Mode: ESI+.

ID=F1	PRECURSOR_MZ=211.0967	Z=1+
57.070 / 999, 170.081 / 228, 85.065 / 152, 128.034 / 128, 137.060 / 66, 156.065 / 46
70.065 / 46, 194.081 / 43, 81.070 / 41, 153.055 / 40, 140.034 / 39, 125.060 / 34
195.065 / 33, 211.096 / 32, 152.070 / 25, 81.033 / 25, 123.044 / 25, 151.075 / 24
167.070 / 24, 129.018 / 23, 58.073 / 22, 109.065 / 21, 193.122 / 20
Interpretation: Tentative composition C11H15O4+. Confidence 0.59. RT 0.6 min.
Peak formulas, by exact mass: 211.096 C11H15O4+ (precursor) | 137.060 C8H9O2+ (loss of C3H6O2) | 85.065 C5H9O+ | 81.070 C6H9+ | 57.070 C4H9+

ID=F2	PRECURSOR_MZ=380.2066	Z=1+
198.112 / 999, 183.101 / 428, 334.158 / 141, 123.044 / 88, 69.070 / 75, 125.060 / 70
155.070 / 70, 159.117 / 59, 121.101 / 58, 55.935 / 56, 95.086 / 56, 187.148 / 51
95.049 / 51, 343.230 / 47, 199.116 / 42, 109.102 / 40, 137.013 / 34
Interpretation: Tentative composition C20H30NO6+. Confidence 0.70. RT 0.8 min.
Peak formulas, by exact mass: 198.112 C10H16NO3+ | 187.148 C14H19+ | 183.101 C10H15O3+ | 159.117 C12H15+ | 155.070 C8H11O3+ | 125.060 C7H9O2+ | 123.044 C7H7O2+ | 121.101 C9H13+ | 109.102 C8H13+ | 95.086 C7H11+ | 95.049 C6H7O+ | 69.070 C5H9+

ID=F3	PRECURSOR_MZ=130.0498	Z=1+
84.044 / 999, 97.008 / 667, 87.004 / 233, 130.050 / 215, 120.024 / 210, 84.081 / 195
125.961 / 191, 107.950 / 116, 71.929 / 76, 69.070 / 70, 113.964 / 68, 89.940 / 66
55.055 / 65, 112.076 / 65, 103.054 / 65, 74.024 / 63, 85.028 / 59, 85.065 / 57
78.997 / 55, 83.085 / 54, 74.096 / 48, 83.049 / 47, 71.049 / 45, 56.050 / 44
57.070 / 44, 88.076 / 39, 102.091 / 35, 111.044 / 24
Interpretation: Ion formula C5H8NO3+; adduct and structure open. RT 0.9 min.

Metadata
Instrument: Q Exactive
Sample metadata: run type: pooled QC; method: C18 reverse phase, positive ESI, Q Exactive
Data set: Chemical and Genetic Fungal Diversity
Repository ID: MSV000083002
